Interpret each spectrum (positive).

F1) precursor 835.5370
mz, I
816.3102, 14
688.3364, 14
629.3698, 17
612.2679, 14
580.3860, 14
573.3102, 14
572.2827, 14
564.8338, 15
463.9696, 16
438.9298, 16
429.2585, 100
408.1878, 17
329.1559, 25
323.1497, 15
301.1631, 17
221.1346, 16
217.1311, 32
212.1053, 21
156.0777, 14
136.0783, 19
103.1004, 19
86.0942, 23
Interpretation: Tentative composition C48H76NaO10+. This scan alone may not settle the call. It comes off at 4.5 min.

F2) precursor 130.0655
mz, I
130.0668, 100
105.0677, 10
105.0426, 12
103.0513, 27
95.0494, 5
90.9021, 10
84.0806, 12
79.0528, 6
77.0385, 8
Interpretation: Low-mass fragments fit 77.0385 C6H5+. It comes off at 3.5 min.

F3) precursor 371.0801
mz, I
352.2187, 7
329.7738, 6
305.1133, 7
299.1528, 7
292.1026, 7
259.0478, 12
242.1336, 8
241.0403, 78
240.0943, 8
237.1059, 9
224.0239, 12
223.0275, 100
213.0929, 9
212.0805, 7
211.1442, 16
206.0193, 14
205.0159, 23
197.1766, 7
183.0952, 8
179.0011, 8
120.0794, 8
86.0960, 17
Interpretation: Tentative composition C19H16ClN2O4+. (p = 0.54). It comes off at 2.7 min.
Fragment ions: 224.0239: C11H9ClO3+• | 223.0275: C10H8ClN2O2+ | 205.0159: C10H6ClN2O+ | 179.0011: C8H4ClN2O+

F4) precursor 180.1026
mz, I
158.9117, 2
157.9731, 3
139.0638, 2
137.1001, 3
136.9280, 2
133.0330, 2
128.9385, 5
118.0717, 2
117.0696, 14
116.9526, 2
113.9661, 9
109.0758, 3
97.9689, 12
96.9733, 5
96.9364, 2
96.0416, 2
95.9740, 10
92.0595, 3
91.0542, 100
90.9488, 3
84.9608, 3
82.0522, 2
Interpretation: Ion formula C10H14NO2+; adduct and structure open. This scan alone may not settle the call. (p = 0.98). It comes off at 2.1 min.
Fragment ions: 117.0696: C9H9+ loss of CH5NO2 | 91.0542: C7H7+ loss of C3H7NO2

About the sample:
Organism or sample type: Peptostreptococcus anaerobius
Acquired on: maXis
This injection: time: 72 h anaerobic incubation; material: bacterial culture; extract: methanol; strain: Peptostreptococcus sp. CC14N; method: polar C18 reverse phase, positive ESI, maXis Q-ToF; medium: fecal culture medium with bile salts
Study: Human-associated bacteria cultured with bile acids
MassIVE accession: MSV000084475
